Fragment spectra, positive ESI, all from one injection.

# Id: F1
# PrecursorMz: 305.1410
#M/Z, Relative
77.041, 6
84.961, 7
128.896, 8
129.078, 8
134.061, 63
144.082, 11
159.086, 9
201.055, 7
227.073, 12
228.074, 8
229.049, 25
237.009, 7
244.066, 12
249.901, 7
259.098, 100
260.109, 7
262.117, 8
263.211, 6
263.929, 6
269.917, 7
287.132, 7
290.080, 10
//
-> Best ion formula, uncertain: C17H21O5+. This scan alone may not settle the call. Retention 5.2 min.

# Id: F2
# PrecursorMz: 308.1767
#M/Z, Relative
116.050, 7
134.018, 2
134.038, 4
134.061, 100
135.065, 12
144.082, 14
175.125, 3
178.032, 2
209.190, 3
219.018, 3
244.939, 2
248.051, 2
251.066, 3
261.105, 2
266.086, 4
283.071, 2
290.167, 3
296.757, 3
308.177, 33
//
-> C19H22N3O+; most likely C19H21N3O as [M+H]+. No structure assigned. This scan alone may not settle the call. (p = 0.77). Retention 5.2 min.
Possible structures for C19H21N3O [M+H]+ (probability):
- Evodiamide, CNc1ccccc1C(=O)N(C)CCc1c[nH]c2ccccc12, p=11%
- other, p=89%
Peaks:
- 116.050 C8H6N+
- 134.061 C8H8NO+
- 144.082 C10H10N+
- 308.177 C19H22N3O+ (precursor)

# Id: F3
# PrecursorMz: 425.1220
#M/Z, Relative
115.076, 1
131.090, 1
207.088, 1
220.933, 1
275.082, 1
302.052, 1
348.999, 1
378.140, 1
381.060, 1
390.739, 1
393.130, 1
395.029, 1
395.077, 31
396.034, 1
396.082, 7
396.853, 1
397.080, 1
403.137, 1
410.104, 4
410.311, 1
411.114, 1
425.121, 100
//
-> C21H22NaO8+; most likely C21H22O8 as [M+Na]+. No structure assigned. This scan alone may not settle the call. (p = 0.84). Retention 5.2 min.
Peaks:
- 395.077 C19H16NaO8+
- 425.121 C21H22NaO8+ (precursor)

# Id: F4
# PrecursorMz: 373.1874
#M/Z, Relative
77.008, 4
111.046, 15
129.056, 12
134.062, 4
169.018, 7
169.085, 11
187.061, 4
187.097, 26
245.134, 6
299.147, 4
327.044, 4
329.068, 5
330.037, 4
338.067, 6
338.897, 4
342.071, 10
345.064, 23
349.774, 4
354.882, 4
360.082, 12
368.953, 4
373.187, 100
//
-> The ion is C18H29O8+. This scan alone may not settle the call. Retention 5.2 min.

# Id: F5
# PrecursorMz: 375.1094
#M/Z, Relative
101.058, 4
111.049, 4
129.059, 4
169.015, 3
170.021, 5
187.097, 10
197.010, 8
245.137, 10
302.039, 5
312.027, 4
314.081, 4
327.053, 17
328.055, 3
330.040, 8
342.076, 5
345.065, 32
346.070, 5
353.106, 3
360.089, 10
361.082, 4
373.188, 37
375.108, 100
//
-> The ion is C19H19O8+. This scan alone may not settle the call. Retention 5.3 min.

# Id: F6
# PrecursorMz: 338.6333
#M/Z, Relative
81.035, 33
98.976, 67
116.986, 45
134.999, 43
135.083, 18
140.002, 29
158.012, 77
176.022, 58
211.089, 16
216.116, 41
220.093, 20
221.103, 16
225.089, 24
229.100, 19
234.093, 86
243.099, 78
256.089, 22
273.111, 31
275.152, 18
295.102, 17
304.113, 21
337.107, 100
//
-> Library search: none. No formula scored well. Fragments with one fitting formula: 81.035 C5H5O+. Retention 5.3 min.

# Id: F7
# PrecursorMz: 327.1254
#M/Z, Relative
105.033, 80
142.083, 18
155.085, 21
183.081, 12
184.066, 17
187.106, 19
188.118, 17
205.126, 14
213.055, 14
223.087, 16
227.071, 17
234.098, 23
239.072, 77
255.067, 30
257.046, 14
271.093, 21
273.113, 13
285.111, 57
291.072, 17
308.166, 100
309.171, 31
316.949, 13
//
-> Best ion formula, uncertain: C19H19O5+. This scan alone may not settle the call. Retention 5.3 min.

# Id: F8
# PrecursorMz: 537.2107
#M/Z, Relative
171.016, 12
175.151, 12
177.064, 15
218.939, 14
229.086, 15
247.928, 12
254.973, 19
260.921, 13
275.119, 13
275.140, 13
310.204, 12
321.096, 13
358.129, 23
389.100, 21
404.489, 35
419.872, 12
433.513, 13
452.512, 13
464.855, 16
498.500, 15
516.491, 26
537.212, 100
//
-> The ion is C30H33O9+. This scan alone may not settle the call. Much of the strong signal is not assigned to this ion. Retention 5.3 min.

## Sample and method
Organism: Citrus sinensis
Instrument: maXis 4G
Preparation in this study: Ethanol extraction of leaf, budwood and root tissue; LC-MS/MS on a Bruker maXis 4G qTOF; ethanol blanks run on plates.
Extract: ethanol
Material: Budwood
Health: Sick
Strain: Hamlin scion
Setting: orchard grove
Disease rating: 3.5
Genotype: rootstock Swingle
Dataset: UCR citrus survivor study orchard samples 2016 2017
